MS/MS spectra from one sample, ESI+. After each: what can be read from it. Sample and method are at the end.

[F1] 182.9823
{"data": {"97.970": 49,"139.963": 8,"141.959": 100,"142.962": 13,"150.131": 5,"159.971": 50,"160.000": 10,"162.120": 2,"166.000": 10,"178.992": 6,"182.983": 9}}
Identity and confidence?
Reads as inorganic or metal-containing ion. It comes off at 0.8 min.

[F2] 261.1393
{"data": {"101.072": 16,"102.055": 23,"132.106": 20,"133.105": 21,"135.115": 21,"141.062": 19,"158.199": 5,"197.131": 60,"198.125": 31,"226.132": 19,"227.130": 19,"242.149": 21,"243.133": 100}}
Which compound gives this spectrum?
Small ions: 102.055 C4H8NO2+, 101.072 C4H9N2O+. No formula scored well. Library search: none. It comes off at 0.9 min.

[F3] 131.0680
{"data": {"95.050": [28, "C6H7O+ (2 H2O lost)"],"110.015": 4,"113.059": [100, "C6H9O2+ (H2O lost)"],"113.966": 46,"115.043": 11,"131.071": [81, "precursor"]}}
What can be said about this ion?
Likely formula C6H10O3 ([M+H]+, ion C6H11O3+). It comes off at 1.0 min.

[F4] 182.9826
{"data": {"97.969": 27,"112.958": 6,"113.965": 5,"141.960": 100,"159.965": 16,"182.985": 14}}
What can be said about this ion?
Reads as inorganic or metal-containing ion. It comes off at 1.1 min.

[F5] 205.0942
{"data": {"86.109": 2,"118.067": 3,"146.059": [14, "C9H8NO+ (C2H5NO lost)"],"147.060": 2,"159.091": [6, "C10H11N2+ tryptophan immonium"],"170.059": [4, "C11H8NO+ (H2O + NH3 lost)"],"188.072": [100, "C11H10NO2+ (NH3 lost)"],"188.130": 4,"189.073": 7}}
What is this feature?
[M+H]+ of C11H12N2O2, probably Tryptophan, NC(Cc1c[nH]c2ccccc12)C(=O)O. Likely class: Indoles and derivatives. It comes off at 1.1 min.
Chance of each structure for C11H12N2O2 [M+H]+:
  Tryptophan, NC(Cc1c[nH]c2ccccc12)C(=O)O 0.83
  other 0.17

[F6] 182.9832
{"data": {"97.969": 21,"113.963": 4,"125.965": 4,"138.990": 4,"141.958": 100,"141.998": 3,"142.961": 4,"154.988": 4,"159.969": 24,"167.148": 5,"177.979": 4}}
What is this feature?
Reads as inorganic or metal-containing ion. It comes off at 1.4 min.

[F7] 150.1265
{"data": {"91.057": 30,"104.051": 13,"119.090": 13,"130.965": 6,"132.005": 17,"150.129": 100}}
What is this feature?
Tentative composition C10H16N+. It comes off at 1.6 min.

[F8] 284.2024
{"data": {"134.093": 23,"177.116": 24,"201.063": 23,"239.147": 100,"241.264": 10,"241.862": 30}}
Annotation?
Formula candidates: C16H30NOS+ (45% of fragment height). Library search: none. It comes off at 1.6 min.

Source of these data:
Species: Homo sapiens
Mass spectrometer: maXis
Preparation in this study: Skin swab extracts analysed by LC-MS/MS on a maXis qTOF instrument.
Sample: material: skin swab extract
Project: skin swabs
